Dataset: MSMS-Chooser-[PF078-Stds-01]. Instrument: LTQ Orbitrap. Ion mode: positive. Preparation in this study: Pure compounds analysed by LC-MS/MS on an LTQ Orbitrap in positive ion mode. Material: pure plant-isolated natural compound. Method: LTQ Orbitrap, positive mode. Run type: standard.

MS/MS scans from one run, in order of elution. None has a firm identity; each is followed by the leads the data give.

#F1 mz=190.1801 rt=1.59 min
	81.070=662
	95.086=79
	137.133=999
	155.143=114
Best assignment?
Likely formula C10H20O2 ([M+NH4]+, ion C10H24NO2+). Confidence 0.89.
Assigned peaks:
  81.070 C6H9+
  95.086 C7H11+ (loss of C3H13NO2)
  137.133 C10H17+ (loss of 2 H2O + NH3)
  155.143 C10H19O+ (loss of H2O + NH3)
Structure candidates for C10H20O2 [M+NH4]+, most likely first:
  Terpin, CC1(O)CCC(C(C)(C)O)CC1: 0.30
  P-Menthane-3,8-diol, CC1CCC(C(C)(C)O)C(O)C1: 0.25
  1-hydroxymenthol, CC(C)C1CCC(C)(O)CC1O: 0.10
  hydroxymenthol, CC(C)C1CC(O)C(C)CC1O: 0.09
  7-Hydroxymenthol, CC(C)C1CCC(CO)CC1O: 0.05
  other: 0.21

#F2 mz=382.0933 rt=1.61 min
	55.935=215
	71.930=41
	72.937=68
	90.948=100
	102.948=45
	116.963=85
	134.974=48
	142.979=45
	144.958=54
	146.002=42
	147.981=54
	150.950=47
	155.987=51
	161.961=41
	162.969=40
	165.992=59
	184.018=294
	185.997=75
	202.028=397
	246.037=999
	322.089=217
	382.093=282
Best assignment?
Probably not a sample metabolite as such: iron adduct ion, FeC14H25NO6Na+. Confidence 0.52.

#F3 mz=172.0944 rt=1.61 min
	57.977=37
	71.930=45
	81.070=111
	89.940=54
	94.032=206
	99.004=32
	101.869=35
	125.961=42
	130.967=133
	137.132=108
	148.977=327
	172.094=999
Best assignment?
No confident match or formula.

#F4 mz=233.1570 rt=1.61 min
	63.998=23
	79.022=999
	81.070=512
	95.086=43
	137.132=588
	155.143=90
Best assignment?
Candidate ion formulas, none certain: C12H25O2S+ (100% of fragment height). The first would be C12H24O2S as [M+H]+. If C12H25O2S+: fragments: 155.143 C10H19O+, 137.132 C10H17+, 95.086 C7H11+, 81.070 C6H9+, 79.022 C2H7OS+.

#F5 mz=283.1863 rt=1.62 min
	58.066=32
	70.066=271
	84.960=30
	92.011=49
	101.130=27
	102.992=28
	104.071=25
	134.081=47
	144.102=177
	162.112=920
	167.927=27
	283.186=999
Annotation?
Likely Bis-tris propane, OCC(CO)(CO)NCCCNC(CO)(CO)CO (C11H26N2O6, [M+H]+). Confidence 0.72.
Assigned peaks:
  70.066 C4H8N+
  134.081 C5H12NO3+ (piece *CNC(CO)(CO)CO)
  144.102 C7H14NO2+
  162.112 C7H16NO3+ (piece *CCCNC(CO)(CO)CO)
  283.186 C11H27N2O6+ precursor
Structure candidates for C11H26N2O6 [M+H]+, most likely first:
  Bis-tris propane, OCC(CO)(CO)NCCCNC(CO)(CO)CO: 0.72
  other: 0.28

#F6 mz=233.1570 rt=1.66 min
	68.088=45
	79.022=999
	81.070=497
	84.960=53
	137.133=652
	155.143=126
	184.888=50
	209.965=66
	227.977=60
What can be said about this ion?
Candidate ion formulas, none certain: C12H25O2S+ (71% of fragment height). The first would be C12H24O2S as [M+H]+. If C12H25O2S+: assigned ions: 155.143 C10H19O+, 137.133 C10H17+, 81.070 C6H9+, 79.022 C2H7OS+.

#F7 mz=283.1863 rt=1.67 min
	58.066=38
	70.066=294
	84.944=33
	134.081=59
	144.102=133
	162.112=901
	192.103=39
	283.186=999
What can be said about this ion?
Likely Bis-tris propane, OCC(CO)(CO)NCCCNC(CO)(CO)CO (C11H26N2O6, [M+H]+). Confidence 0.72.
Assigned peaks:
  58.066 C3H8N+
  70.066 C4H8N+
  134.081 C5H12NO3+ (piece *CNC(CO)(CO)CO)
  144.102 C7H14NO2+
  162.112 C7H16NO3+ (piece *CCCNC(CO)(CO)CO)
  283.186 C11H27N2O6+ precursor
Structure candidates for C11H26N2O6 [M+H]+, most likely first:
  Bis-tris propane, OCC(CO)(CO)NCCCNC(CO)(CO)CO: 0.72
  other: 0.28

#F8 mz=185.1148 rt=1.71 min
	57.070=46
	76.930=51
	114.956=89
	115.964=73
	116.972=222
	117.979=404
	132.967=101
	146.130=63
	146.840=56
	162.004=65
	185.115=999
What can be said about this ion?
Likely inorganic or metal-containing ion. Confidence 0.80.

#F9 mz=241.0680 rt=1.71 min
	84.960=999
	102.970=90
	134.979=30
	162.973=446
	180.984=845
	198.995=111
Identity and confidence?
Likely inorganic or metal-containing ion. Confidence 0.80.

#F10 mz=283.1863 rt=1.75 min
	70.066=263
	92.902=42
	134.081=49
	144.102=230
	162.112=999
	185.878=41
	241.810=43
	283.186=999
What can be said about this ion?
Likely Bis-tris propane, OCC(CO)(CO)NCCCNC(CO)(CO)CO (C11H26N2O6, [M+H]+). Likely class: Organonitrogen compounds. Confidence 0.72.
Assigned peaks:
  70.066 C4H8N+
  134.081 C5H12NO3+ (piece *CNC(CO)(CO)CO)
  144.102 C7H14NO2+
  162.112 C7H16NO3+ (piece *CCCNC(CO)(CO)CO)
  283.186 C11H27N2O6+ precursor
Structure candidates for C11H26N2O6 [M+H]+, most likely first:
  Bis-tris propane, OCC(CO)(CO)NCCCNC(CO)(CO)CO: 0.72
  other: 0.28

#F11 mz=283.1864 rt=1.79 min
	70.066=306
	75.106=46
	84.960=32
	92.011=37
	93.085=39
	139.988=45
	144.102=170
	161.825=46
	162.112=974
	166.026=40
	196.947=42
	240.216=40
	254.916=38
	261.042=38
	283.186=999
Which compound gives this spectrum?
Likely Bis-tris propane, OCC(CO)(CO)NCCCNC(CO)(CO)CO (C11H26N2O6, [M+H]+). Likely class: Organonitrogen compounds. Confidence 0.71.
Assigned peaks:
  70.066 C4H8N+
  144.102 C7H14NO2+
  162.112 C7H16NO3+ (piece *CCCNC(CO)(CO)CO)
  283.186 C11H27N2O6+ precursor
Structure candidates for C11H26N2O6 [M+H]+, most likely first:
  Bis-tris propane, OCC(CO)(CO)NCCCNC(CO)(CO)CO: 0.71
  other: 0.29

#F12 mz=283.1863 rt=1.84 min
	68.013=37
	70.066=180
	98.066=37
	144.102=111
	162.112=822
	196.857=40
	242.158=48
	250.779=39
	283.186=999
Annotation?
Likely Bis-tris propane, OCC(CO)(CO)NCCCNC(CO)(CO)CO (C11H26N2O6, [M+H]+). Likely class: Organonitrogen compounds. Confidence 0.72.
Assigned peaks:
  68.013 C3H2NO+
  70.066 C4H8N+
  144.102 C7H14NO2+
  162.112 C7H16NO3+ (piece *CCCNC(CO)(CO)CO)
  283.186 C11H27N2O6+ precursor
Structure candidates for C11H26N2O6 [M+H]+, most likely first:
  Bis-tris propane, OCC(CO)(CO)NCCCNC(CO)(CO)CO: 0.72
  other: 0.28

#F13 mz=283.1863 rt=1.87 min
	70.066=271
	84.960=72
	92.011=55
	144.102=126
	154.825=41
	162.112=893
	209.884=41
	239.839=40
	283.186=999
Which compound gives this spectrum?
Likely Bis-tris propane, OCC(CO)(CO)NCCCNC(CO)(CO)CO (C11H26N2O6, [M+H]+). Likely class: Organonitrogen compounds. Confidence 0.72.
Assigned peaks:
  70.066 C4H8N+
  144.102 C7H14NO2+
  162.112 C7H16NO3+ (piece *CCCNC(CO)(CO)CO)
  283.186 C11H27N2O6+ precursor
Structure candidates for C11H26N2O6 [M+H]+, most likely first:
  Bis-tris propane, OCC(CO)(CO)NCCCNC(CO)(CO)CO: 0.72
  other: 0.28

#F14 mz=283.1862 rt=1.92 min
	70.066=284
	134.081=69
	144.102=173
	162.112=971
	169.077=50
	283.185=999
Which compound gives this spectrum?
Likely Bis-tris propane, OCC(CO)(CO)NCCCNC(CO)(CO)CO (C11H26N2O6, [M+H]+). Likely class: Organonitrogen compounds. Confidence 0.73.
Assigned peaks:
  70.066 C4H8N+
  134.081 C5H12NO3+ (piece *CNC(CO)(CO)CO)
  144.102 C7H14NO2+
  162.112 C7H16NO3+ (piece *CCCNC(CO)(CO)CO)
  283.185 C11H27N2O6+ precursor
Structure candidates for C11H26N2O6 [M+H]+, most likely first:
  Bis-tris propane, OCC(CO)(CO)NCCCNC(CO)(CO)CO: 0.73
  other: 0.27

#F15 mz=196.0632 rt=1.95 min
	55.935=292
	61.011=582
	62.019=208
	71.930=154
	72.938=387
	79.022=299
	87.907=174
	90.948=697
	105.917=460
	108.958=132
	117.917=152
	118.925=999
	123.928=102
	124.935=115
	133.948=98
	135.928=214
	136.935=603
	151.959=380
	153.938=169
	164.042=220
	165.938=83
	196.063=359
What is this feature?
Tentative composition C6H14NO4S+. This spectrum alone may not be enough to confirm it. Much of the strong signal is not assigned to this ion.
